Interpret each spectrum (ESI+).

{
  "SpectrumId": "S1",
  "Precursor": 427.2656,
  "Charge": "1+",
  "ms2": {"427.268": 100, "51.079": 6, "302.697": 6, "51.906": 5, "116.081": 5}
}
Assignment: Ion formula C21H40NaO7+; adduct and structure open. This ion alone may not settle the call. Elutes at 11.0 min. Energy setting: 40.

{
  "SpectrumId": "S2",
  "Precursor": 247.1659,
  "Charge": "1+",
  "ms2": {"124.087": [100, "C6H10N3+ loss of C6H9N3"], "247.169": [4, "C12H19N6+ (precursor)"], "56.965": 3, "83.060": 3, "128.064": 3, "173.200": 3, "55.006": 2}
}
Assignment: Ion formula C12H19N6+; adduct and structure open. This scan alone may not settle the call. Estimated probability 0.97. Elutes at 11.0 min. Energy setting: 40.

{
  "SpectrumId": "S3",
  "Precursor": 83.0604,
  "ms2": {"83.060": [100, "C4H7N2+ (precursor)"], "56.050": [36, "C3H6N+ loss of HCN"], "55.983": 9}
}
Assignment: Ion C4H7N2+, likely [M+H]+ of C4H6N2; structure open. This scan alone may not settle the call. Estimated probability 0.90. Elutes at 11.0 min. Energy setting: 40.
Candidates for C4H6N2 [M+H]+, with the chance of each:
0.34 Fomepizole, Cc1cn[nH]c1
0.06 4-methylimidazole, Cc1cnc[nH]1
0.60 something else

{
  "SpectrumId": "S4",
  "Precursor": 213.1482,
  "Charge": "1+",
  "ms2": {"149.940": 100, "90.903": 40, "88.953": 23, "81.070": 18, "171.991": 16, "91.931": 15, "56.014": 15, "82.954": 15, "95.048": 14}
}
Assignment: Best ion formula, uncertain: C12H21O3+. The call may need more than this one scan. Some main peaks are unassigned, so the spectrum may be mixed. Elutes at 11.0 min. Energy setting: 40.

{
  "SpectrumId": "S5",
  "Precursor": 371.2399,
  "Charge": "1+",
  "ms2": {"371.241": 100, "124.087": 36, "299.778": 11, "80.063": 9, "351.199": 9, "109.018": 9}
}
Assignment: Ion formula C18H36NaO6+; adduct and structure open. This ion alone may not settle the call. Elutes at 11.0 min. Energy setting: 40.

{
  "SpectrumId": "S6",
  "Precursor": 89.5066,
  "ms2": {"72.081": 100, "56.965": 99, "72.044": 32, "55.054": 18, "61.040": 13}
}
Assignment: No annotation. Elutes at 11.0 min. Energy setting: 40.

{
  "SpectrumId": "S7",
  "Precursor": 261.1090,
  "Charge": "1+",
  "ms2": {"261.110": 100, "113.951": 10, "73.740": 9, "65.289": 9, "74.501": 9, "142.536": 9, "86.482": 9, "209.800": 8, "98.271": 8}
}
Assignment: Ion formula C13H18NaO4+; adduct and structure open. This ion alone may not settle the call. Elutes at 11.0 min. Energy setting: 40.

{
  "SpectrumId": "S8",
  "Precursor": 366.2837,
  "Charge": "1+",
  "ms2": {"57.034": [100, "C3H5O+"], "59.050": [34, "C3H7O+"], "120.980": 21, "307.247": [21, "C16H35O5+ loss of C2H5NO"], "336.158": 21, "333.674": 20}
}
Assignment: Best ion formula, uncertain: C18H40NO6+. Estimated probability 0.62. Elutes at 11.0 min. Energy setting: 40.
Candidates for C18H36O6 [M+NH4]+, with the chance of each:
0.26 Lauryl glucoside, CCCCCCCCCCCCOC1OC(CO)C(O)C(O)C1O
0.74 something else

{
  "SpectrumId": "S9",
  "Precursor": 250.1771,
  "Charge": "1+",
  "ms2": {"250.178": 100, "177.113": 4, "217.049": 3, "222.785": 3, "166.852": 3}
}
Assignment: Ion formula C13H25NNaO2+; adduct and structure open. This ion alone may not settle the call. Elutes at 11.0 min. Energy setting: 40.

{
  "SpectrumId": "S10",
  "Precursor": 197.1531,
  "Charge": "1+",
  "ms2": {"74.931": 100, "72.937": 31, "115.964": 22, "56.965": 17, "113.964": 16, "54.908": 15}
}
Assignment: Best ion formula, uncertain: C12H21O2+. This scan alone may not settle the call. Some main peaks are unassigned, so the spectrum may be mixed. Elutes at 11.0 min. Energy setting: 40.

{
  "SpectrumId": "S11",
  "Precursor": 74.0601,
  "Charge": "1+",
  "ms2": {"74.060": [100, "C3H8NO+ (precursor)"], "56.050": [35, "C3H6N+ loss of H2O"], "57.034": [3, "C3H5O+ loss of NH3"]}
}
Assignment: [M+H]+ of C3H7NO; best candidate, uncertain: Aminoacetone, CC(=O)CN. Estimated probability 0.52. Elutes at 11.1 min. Energy setting: 40.
Candidates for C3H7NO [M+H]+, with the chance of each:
0.52 Aminoacetone, CC(=O)CN
0.48 something else

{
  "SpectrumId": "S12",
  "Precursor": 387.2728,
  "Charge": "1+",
  "ms2": {"95.086": [100, "C7H11+"], "92.076": 63, "121.101": [55, "C9H13+"], "81.070": [48, "C6H9+"], "55.055": [48, "C4H7+"], "67.055": [47, "C5H7+"], "277.217": [47, "C18H29O2+ loss of C3H10O4"], "113.095": 45, "69.070": [44, "C5H9+"]}
}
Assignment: Best ion formula, uncertain: C21H39O6+. Estimated probability 0.67. Elutes at 11.1 min. Energy setting: 40.

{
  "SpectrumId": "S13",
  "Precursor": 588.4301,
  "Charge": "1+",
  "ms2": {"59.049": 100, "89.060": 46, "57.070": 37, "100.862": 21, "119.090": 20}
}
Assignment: Not annotated. Elutes at 11.1 min. Energy setting: 40.

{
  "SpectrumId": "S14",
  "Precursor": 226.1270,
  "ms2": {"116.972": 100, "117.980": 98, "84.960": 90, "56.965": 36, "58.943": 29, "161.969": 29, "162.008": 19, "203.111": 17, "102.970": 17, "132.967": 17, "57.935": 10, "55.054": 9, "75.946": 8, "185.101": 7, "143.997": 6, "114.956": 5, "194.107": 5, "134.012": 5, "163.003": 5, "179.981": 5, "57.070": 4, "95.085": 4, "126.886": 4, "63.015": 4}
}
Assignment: Reads as multiply charged ion. This ion alone may not settle the call. Estimated probability 0.90. Elutes at 11.1 min. Energy setting: 40.

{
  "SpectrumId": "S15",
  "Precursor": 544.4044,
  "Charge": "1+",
  "ms2": {"59.049": [100, "C3H7O+"], "57.070": [61, "C4H9+"], "89.060": [32, "C4H9O2+"], "145.121": 20, "159.138": [19, "C9H19O2+"], "101.096": [17, "C6H13O+"], "519.905": 15, "115.111": [15, "C7H15O+"], "55.054": [12, "C4H7+"]}
}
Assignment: Best ion formula, uncertain: C26H58NO10+. The call may need more than this one scan. Estimated probability 0.59. Elutes at 11.1 min. Energy setting: 40.
Candidates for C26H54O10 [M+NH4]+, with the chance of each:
0.07 CC(O)COC(C)COC(C)COC(C)COC(C)COC(C)COC(C)COC(C)COCCO (in silico)
0.04 CC(CO)OCC(C)OCC(C)OCC(C)OCC(C)OCC(C)OCC(C)OCC(C)OCCO (in silico)
0.89 something else

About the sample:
Organism or sample type: Canis lupus familiaris
MS platform: Thermo Q Exactive Orbitrap
Run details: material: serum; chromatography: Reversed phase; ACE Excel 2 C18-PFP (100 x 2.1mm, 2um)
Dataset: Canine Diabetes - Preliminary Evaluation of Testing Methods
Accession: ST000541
